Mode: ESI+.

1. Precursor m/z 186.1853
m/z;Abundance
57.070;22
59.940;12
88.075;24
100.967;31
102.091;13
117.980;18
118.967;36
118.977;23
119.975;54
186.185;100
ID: Likely formula C11H23NO ([M+H]+, ion C11H24NO+). Much of the strong signal is not assigned to this ion. Elutes at 9.6 min.

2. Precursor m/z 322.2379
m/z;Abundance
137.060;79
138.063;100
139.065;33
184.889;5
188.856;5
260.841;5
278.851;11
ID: Ion formula C19H32NO3+; adduct and structure open. Much of the strong signal is not assigned to this ion. Elutes at 9.6 min.

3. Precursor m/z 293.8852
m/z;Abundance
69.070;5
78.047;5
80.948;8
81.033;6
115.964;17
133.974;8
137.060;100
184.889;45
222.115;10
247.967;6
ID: No formula scored well. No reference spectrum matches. Elutes at 9.7 min.

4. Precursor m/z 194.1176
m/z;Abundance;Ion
58.065;22;C3H8N+
107.049;14;C7H7O+ (loss of C4H9NO)
108.961;5;
135.044;100;C8H7O2+ (loss of C3H9N)
194.118;78;C11H16NO2+ (precursor)
ID: Likely formula C11H16NO2 ([M]+, ion C11H16NO2+). Elutes at 9.7 min.
Possible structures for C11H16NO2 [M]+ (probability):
  (4-carboxyphenyl)methyl-trimethylazanium, C[N+](C)(C)Cc1ccc(C(=O)O)cc1 57%
  (3-carboxyphenyl)methyl-trimethylazanium, C[N+](C)(C)Cc1cccc(C(=O)O)c1 6%
  other 37%

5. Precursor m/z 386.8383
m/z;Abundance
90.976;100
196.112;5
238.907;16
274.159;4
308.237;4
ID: Reads as inorganic or metal-containing ion. Elutes at 9.7 min.

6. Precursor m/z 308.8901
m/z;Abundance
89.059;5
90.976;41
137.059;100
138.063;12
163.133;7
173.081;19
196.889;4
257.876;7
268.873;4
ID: No formula scored well. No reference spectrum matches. Elutes at 9.7 min.

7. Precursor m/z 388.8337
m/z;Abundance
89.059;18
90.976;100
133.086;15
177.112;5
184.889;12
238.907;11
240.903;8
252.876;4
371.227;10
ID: Reads as inorganic or metal-containing ion. Elutes at 9.7 min.

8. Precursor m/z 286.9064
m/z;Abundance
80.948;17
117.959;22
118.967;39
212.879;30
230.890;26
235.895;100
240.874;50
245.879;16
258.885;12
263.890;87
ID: Reads as inorganic or metal-containing ion. Elutes at 9.7 min.

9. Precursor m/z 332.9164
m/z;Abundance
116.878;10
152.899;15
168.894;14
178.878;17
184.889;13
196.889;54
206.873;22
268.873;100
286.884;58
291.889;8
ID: Reads as inorganic or metal-containing ion. Elutes at 9.8 min.

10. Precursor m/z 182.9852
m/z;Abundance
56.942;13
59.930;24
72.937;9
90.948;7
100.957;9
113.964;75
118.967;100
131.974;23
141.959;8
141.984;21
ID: Reads as inorganic or metal-containing ion. Elutes at 9.8 min.

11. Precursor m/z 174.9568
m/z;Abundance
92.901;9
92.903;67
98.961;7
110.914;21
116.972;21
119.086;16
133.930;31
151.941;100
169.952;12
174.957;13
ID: Reads as inorganic or metal-containing ion. Elutes at 9.8 min.

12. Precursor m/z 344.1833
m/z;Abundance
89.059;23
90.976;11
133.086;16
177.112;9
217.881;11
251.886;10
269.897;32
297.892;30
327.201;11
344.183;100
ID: No formula scored well. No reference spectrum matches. Elutes at 9.8 min.

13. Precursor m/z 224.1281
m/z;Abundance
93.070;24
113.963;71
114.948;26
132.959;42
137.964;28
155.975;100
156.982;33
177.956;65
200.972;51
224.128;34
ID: Tentative composition C12H18NO3+. This spectrum alone may not be enough to confirm it. Much of the strong signal is not assigned to this ion. Elutes at 9.9 min.

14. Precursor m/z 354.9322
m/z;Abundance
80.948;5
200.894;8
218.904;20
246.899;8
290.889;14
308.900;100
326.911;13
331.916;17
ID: Reads as inorganic or metal-containing ion. Elutes at 9.9 min.

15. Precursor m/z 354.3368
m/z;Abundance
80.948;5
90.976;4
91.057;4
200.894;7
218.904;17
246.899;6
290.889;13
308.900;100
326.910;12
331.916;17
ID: Tentative composition C22H44NO2+. Much of the strong signal is not assigned to this ion. Elutes at 10.0 min.

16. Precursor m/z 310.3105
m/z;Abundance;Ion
60.044;17;C2H6NO+
69.070;18;C5H9+
71.085;6;C5H11+
83.085;11;C6H11+
90.976;30;
97.101;7;C7H13+
268.300;20;C18H38N+ (loss of C2H2O)
270.869;7;
288.879;5;
310.310;100;C20H40NO+ (precursor)
ID: Ion formula C20H40NO+; adduct and structure open. Elutes at 10.0 min.
Possible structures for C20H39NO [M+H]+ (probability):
  N-[(Z)-octadec-9-enyl]acetamide, CCCCCCCCC=CCCCCCCCCNC(C)=O 30%
  other 70%

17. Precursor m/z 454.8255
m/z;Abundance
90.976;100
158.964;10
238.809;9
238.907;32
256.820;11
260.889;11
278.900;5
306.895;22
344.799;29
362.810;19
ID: Reads as inorganic or metal-containing ion. Elutes at 10.0 min.

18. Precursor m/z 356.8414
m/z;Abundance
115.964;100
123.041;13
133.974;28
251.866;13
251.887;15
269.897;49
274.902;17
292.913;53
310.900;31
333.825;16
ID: Reads as inorganic or metal-containing ion. Elutes at 10.1 min.

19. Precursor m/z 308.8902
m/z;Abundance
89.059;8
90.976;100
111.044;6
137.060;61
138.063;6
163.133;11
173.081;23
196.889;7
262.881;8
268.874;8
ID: No formula scored well. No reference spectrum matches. Elutes at 10.1 min.

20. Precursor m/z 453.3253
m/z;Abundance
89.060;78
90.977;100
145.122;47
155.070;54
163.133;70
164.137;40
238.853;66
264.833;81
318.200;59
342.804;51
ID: No formula scored well. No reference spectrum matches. Elutes at 10.1 min.

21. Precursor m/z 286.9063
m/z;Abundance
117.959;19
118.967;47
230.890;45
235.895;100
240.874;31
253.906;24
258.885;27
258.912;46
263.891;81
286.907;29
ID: Reads as inorganic or metal-containing ion. Elutes at 10.1 min.

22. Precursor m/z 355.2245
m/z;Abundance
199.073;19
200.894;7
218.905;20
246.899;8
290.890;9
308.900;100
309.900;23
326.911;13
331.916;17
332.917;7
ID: Ion formula C16H36O6P+; adduct and structure open. This scan alone may not settle the call. Much of the strong signal is not assigned to this ion. Elutes at 10.1 min.

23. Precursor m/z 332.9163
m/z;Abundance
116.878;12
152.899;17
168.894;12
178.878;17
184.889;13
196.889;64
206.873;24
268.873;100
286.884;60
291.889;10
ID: Reads as inorganic or metal-containing ion. Elutes at 10.1 min.

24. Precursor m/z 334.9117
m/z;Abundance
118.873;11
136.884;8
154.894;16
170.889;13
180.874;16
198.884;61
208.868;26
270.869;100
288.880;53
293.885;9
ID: Reads as inorganic or metal-containing ion. Elutes at 10.1 min.

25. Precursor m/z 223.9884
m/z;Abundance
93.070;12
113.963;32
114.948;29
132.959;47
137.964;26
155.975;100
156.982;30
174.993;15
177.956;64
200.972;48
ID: Reads as inorganic or metal-containing ion. Elutes at 10.1 min.

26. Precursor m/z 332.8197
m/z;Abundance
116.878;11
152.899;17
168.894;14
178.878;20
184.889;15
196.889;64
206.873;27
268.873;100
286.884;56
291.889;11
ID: Reads as inorganic or metal-containing ion. Elutes at 10.1 min.

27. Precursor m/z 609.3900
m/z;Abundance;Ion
180.138;5;C11H18NO+
241.086;6;C15H13O3+
259.096;16;C15H15O4+
271.096;16;C16H15O4+
273.112;100;C16H17O4+
ID: Tentatively COc1cc(CNC(=O)CCCCC=CC(C)C)cc(-c2cc(CNC(=O)CCCCC=CC(C)C)cc(OC)c2O)c1O (C36H52N2O6, [M+H]+). Elutes at 10.2 min.
Possible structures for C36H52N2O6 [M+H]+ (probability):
  COc1cc(CNC(=O)CCCCC=CC(C)C)cc(-c2cc(CNC(=O)CCCCC=CC(C)C)cc(OC)c2O)c1O 54%
  COc1c(O)ccc(CNC(=O)CCCCC=CC(C)C)c1-c1c(CNC(=O)CCCCC=CC(C)C)ccc(O)c1OC 6%
  COc1cc(CNC(=O)CCCCC=CC(C)C)cc(-c2c(CNC(=O)CCCCC=CC(C)C)ccc(O)c2OC)c1O 6%
  COc1cc(CNC(=O)CCCCC=CC(C)C)ccc1Oc1cc(CNC(=O)CCCCC=CC(C)C)cc(OC)c1O 5%
  other 29%

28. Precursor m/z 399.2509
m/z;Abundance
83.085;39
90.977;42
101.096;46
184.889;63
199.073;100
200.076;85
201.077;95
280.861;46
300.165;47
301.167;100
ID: Tentative composition C18H40O7P+. Elutes at 10.2 min.

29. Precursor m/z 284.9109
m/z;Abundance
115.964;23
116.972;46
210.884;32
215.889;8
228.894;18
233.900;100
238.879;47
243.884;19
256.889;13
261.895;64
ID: Reads as inorganic or metal-containing ion. Elutes at 10.2 min.

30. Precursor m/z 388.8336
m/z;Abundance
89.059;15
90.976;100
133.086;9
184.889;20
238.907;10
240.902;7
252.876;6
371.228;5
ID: Reads as inorganic or metal-containing ion. Elutes at 10.2 min.

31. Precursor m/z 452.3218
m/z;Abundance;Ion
89.060;79;C4H9O2+
90.976;21;
145.122;82;C8H17O2+
155.070;78;C8H11O3+
157.086;20;C8H13O3+
163.133;100;C8H19O3+
217.107;42;C10H17O5+
255.159;38;
273.169;22;
317.196;83;
ID: Tentatively Bis[2-(2-butoxyethoxy)ethyl] hexandioate, CCCCOCCOCCOC(=O)CCCCC(=O)OCCOCCOCCCC (C22H42O8, [M+NH4]+). Elutes at 10.2 min.
Possible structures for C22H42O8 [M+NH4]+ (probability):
  Bis[2-(2-butoxyethoxy)ethyl] hexandioate, CCCCOCCOCCOC(=O)CCCCC(=O)OCCOCCOCCCC 69%
  bis[2-(2-butoxyethoxy)ethyl] 2-propylpropanedioate, CCCCOCCOCCOC(=O)C(CCC)C(=O)OCCOCCOCCCC 3%
  other 28%

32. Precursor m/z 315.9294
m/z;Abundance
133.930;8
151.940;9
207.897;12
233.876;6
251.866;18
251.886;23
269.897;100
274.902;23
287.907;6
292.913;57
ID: Reads as inorganic or metal-containing ion. Elutes at 10.3 min.

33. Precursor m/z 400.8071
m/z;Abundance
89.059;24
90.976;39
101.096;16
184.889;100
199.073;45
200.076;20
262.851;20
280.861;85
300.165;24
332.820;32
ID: Reads as inorganic or metal-containing ion. Elutes at 10.3 min.

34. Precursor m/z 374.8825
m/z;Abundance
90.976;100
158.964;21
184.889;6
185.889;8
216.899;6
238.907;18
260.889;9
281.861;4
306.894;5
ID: Reads as inorganic or metal-containing ion. Elutes at 10.3 min.

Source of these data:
MS platform: Orbitrap Fusion Lumos
Method: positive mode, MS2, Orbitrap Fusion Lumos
Run type: pooled QC
Study: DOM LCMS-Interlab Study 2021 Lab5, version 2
